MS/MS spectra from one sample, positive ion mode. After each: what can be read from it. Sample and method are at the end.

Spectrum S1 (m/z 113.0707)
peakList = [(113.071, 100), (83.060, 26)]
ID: C5H9N2O+; most likely C5H8N2O as [M+H]+. No structure assigned. It comes off at 9.7 min.
Annotated peaks: 83.060 C4H7N2+ (CH2O lost) | 113.071 C5H9N2O+ precursor

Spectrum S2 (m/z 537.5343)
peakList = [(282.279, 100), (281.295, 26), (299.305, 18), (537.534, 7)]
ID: [M+H]+ of C34H68N2O2; probably N-[2-(hexadecanoylamino)ethyl]hexadecanamide, CCCCCCCCCCCCCCCC(=O)NCCNC(=O)CCCCCCCCCCCCCCC or a near isomer. Likely class: Fatty Acyls. It comes off at 8.8 min.
Candidates for C34H68N2O2 [M+H]+, with the chance of each: 73% N-[2-(hexadecanoylamino)ethyl]hexadecanamide, CCCCCCCCCCCCCCCC(=O)NCCNC(=O)CCCCCCCCCCCCCCC | 4% 2-hexyl-N-[2-(2-hexyldecanoylamino)ethyl]decanamide, CCCCCCCCC(CCCCCC)C(=O)NCCNC(=O)C(CCCCCC)CCCCCCCC | 23% none of these
Annotated peaks: 281.295 C18H37N2+ | 282.279 C18H36NO+ | 299.305 C18H39N2O+ | 537.534 C34H69N2O2+ precursor

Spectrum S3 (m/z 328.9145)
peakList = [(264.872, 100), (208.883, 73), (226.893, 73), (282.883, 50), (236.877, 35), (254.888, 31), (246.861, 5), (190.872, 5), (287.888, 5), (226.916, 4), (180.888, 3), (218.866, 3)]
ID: Likely inorganic or metal-containing ion. It comes off at 9.8 min.

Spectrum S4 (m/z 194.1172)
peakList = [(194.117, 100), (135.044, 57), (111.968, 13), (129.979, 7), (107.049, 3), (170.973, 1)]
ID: Tentatively (4-carboxyphenyl)methyl-trimethylazanium, C[N+](C)(C)Cc1ccc(C(=O)O)cc1 or a related isomer (C11H16NO2, [M]+). It comes off at 9.8 min.
Candidates for C11H16NO2 [M]+, with the chance of each: 47% (4-carboxyphenyl)methyl-trimethylazanium, C[N+](C)(C)Cc1ccc(C(=O)O)cc1 | 6% (3-carboxyphenyl)methyl-trimethylazanium, C[N+](C)(C)Cc1cccc(C(=O)O)c1 | 47% none of these
Annotated peaks: 107.049 C7H7O+ (C4H9NO lost) | 135.044 C8H7O2+ (C3H9N lost) | 194.117 C11H16NO2+ precursor

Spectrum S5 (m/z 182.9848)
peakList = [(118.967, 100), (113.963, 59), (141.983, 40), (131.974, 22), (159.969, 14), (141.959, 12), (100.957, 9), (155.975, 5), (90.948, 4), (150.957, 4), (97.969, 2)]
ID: Likely inorganic or metal-containing ion. It comes off at 9.8 min.

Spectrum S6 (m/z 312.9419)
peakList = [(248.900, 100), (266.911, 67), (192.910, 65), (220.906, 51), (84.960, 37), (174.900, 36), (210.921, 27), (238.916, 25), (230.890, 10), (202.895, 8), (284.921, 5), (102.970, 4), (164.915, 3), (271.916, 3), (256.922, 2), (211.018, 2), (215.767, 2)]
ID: Likely inorganic or metal-containing ion. It comes off at 9.8 min.

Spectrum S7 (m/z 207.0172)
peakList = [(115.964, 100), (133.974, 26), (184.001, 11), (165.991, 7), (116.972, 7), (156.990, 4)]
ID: Likely inorganic or metal-containing ion. This scan alone may not settle the call. It comes off at 9.7 min.

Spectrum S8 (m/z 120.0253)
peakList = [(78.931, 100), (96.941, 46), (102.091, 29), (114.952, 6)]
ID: Likely inorganic or metal-containing ion. It comes off at 9.8 min.

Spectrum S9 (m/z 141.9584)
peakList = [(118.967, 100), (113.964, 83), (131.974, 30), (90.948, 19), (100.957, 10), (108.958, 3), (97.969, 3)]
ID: Likely inorganic or metal-containing ion. It comes off at 9.8 min.

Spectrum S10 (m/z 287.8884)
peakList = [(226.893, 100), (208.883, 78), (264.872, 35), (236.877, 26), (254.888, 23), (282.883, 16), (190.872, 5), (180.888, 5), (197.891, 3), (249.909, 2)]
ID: Likely inorganic or metal-containing ion. It comes off at 9.8 min.

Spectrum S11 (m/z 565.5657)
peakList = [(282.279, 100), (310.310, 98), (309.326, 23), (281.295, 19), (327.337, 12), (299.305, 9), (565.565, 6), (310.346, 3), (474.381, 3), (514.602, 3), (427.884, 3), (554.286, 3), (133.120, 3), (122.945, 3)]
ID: [M+H]+ of C36H72N2O2; probably N-[2-(hexadecanoylamino)ethyl]octadecanamide, CCCCCCCCCCCCCCCCCC(=O)NCCNC(=O)CCCCCCCCCCCCCCC or a near isomer. Likely class: Fatty Acyls. It comes off at 8.6 min.
Candidates for C36H72N2O2 [M+H]+, with the chance of each: 73% N-[2-(hexadecanoylamino)ethyl]octadecanamide, CCCCCCCCCCCCCCCCCC(=O)NCCNC(=O)CCCCCCCCCCCCCCC | 27% none of these
Annotated peaks: 281.295 C18H37N2+ | 282.279 C18H36NO+ | 299.305 C18H39N2O+ | 309.326 C20H41N2+ | 310.310 C20H40NO+ | 327.337 C20H43N2O+ | 565.565 C36H73N2O2+ precursor

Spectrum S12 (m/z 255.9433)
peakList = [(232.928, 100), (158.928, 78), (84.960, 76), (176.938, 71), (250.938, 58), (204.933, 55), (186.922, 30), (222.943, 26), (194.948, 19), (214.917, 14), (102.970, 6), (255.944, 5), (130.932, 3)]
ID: Likely inorganic or metal-containing ion. It comes off at 9.8 min.

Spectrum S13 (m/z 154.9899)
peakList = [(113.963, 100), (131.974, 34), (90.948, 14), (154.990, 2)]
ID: Likely inorganic or metal-containing ion. It comes off at 9.8 min.

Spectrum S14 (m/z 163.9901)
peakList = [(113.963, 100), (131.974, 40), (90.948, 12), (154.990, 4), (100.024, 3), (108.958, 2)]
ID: Likely inorganic or metal-containing ion. It comes off at 9.8 min.

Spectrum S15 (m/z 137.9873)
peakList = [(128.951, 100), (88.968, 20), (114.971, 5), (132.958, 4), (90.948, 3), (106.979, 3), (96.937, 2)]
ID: Likely inorganic or metal-containing ion. It comes off at 9.8 min.

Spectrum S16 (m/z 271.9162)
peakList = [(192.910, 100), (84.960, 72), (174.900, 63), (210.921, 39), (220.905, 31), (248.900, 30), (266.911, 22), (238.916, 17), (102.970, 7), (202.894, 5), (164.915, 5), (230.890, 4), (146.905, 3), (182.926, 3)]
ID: Likely inorganic or metal-containing ion. It comes off at 9.8 min.

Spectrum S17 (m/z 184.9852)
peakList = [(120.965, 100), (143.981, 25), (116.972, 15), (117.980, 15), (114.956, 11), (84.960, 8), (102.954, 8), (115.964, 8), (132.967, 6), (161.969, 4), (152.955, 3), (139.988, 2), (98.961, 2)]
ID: Likely inorganic or metal-containing ion. This scan alone may not settle the call. It comes off at 9.7 min.

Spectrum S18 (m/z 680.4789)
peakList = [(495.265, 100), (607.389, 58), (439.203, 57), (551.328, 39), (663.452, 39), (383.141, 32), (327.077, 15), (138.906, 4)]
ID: Likely Tris(2,4-di-tert-butylphenyl)phosphate, CC(C)(C)c1ccc(OP(=O)(Oc2ccc(C(C)(C)C)cc2C(C)(C)C)Oc2ccc(C(C)(C)C)cc2C(C)(C)C)c(C(C)(C)C)c1 (C42H63O4P, [M+NH4]+). Likely class: Organic phosphoric acids and derivatives. It comes off at 8.6 min.
Candidates for C42H63O4P [M+NH4]+, with the chance of each: 84% Tris(2,4-di-tert-butylphenyl)phosphate, CC(C)(C)c1ccc(OP(=O)(Oc2ccc(C(C)(C)C)cc2C(C)(C)C)Oc2ccc(C(C)(C)C)cc2C(C)(C)C)c(C(C)(C)C)c1 | 16% none of these
Annotated peaks: 327.077 C18H16O4P+ | 383.141 C22H24O4P+ | 439.203 C26H32O4P+ | 495.265 C30H40O4P+ (C12H27N lost) | 551.328 C34H48O4P+ (C8H19N lost) | 607.389 C38H56O4P+ (C4H11N lost) | 663.452 C42H64O4P+ (NH3 lost)

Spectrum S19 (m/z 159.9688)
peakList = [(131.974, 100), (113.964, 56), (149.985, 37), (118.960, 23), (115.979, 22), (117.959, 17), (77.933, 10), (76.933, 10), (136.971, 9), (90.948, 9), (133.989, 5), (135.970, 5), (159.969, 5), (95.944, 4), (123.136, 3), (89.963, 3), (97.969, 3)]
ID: Likely inorganic or metal-containing ion. It comes off at 9.8 min.

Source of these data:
Source given for the study: Homo sapiens
Mass spectrometer: Q Exactive
Study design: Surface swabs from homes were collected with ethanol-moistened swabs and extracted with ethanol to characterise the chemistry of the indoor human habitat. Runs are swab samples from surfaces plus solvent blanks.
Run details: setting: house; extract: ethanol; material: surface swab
Title: Homechem LCMS data
Tags: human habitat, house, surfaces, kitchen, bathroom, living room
